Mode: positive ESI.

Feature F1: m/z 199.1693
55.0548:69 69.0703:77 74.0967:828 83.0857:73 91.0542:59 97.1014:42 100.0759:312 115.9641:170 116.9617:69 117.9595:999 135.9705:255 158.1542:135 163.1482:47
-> Likely formula C12H22O2 ([M+H]+, ion C12H23O2+). Some main peaks are unassigned, so the spectrum may be mixed. Observed at 502 s.

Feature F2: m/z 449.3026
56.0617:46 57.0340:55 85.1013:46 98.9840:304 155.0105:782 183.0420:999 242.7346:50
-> Formula candidates: C23H46O6P+ (score 0.67, explains 93%). If right, neutral C23H45O6P, [M+H]+. If C23H46O6P+: peaks explained: 183.0420 C5H12O5P+, 155.0105 C3H8O5P+, 98.9840 H4O4P+, 85.1013 C6H13+, 57.0340 C3H5O+. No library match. Observed at 502 s.

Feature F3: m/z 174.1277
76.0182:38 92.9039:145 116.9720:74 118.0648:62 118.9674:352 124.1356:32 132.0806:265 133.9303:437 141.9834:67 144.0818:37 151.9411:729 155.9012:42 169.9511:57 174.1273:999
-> Composition C12H16N+; not identified further. A better scan would help confirm this. Observed at 505 s.

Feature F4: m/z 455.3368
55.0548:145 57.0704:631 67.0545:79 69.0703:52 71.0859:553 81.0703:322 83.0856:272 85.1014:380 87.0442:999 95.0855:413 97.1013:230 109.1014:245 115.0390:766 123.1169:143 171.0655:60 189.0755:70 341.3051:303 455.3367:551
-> Best ion formula, uncertain: C26H47O6+. Observed at 506 s.
Peaks:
55.0548: C4H7+
57.0704: C4H9+
67.0545: C5H7+
69.0703: C5H9+
71.0859: C5H11+
81.0703: C6H9+
83.0856: C6H11+
85.1014: C6H13+
87.0442: C4H7O2+
95.0855: C7H11+
97.1013: C7H13+
109.1014: C8H13+
115.0390: C5H7O3+
123.1169: C9H15+
171.0655: C8H11O4+
189.0755: C8H13O5+
341.3051: C21H41O3+
455.3367: C26H47O6+ precursor

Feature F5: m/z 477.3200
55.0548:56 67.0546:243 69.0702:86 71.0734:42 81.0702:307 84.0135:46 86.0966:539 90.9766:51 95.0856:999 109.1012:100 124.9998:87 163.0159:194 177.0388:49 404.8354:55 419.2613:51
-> Fragments with one fitting formula: 109.1012 C8H13+, 95.0856 C7H11+, 86.0966 C5H12N+, 81.0702 C6H9+, 69.0702 C5H9+, 67.0546 C5H7+, 55.0548 C4H7+. Often a marker: 86.0966 (leucine or isoleucine immonium); isomers are possible. Formula: undetermined. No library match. Observed at 507 s.

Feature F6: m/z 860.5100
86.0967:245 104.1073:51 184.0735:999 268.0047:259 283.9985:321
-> Fragments with one fitting formula: 104.1073 C5H14NO+, 86.0967 C5H12N+. Formula: undetermined. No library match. Observed at 507 s.

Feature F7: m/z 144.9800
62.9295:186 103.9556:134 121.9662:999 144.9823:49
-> Reads as inorganic or metal-containing ion. A better scan would help confirm this. Confidence 0.78. Observed at 508 s.

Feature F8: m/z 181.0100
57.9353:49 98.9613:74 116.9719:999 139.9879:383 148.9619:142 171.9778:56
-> Reads as inorganic or metal-containing ion. Confidence 0.80. Observed at 509 s.

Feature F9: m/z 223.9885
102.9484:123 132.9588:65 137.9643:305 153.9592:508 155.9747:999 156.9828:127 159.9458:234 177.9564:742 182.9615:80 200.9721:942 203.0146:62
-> Reads as inorganic or metal-containing ion. Confidence 0.80. Observed at 509 s.

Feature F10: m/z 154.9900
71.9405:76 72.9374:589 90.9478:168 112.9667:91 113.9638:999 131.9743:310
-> Reads as inorganic or metal-containing ion. Confidence 0.80. Observed at 510 s.

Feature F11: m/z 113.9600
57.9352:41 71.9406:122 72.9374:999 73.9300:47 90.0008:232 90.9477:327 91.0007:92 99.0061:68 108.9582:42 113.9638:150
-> Reads as inorganic or metal-containing ion. Confidence 0.80. Observed at 510 s.

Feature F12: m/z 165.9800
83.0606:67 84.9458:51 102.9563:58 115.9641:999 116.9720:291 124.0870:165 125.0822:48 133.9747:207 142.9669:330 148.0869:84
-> Reads as inorganic or metal-containing ion. Confidence 0.80. Observed at 510 s.

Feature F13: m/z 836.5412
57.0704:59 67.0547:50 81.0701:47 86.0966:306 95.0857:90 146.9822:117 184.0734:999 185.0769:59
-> Best ion formula, uncertain: C46H79NO10P+. A better scan would help confirm this. Confidence 0.72. Observed at 512 s.
Peaks:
57.0704: C4H9+
67.0547: C5H7+
81.0701: C6H9+
86.0966: C5H12N+
95.0857: C7H11+
184.0734: C5H15NO4P+

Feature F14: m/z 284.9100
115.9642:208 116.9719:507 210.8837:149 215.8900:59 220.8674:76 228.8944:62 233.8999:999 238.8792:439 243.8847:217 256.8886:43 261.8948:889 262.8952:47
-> Reads as inorganic or metal-containing ion. Confidence 0.80. Observed at 513 s.

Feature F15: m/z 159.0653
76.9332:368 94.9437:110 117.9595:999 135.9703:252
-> Reads as inorganic or metal-containing ion. Confidence 0.80. Observed at 513 s.

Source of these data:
Organism or sample type: Mus musculus
MS platform: Q Exactive
Preparation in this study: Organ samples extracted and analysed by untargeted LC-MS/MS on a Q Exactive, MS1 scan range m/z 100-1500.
Sex: female
Material: trachea
Study: ABX 3D Mouse Plates 22-28
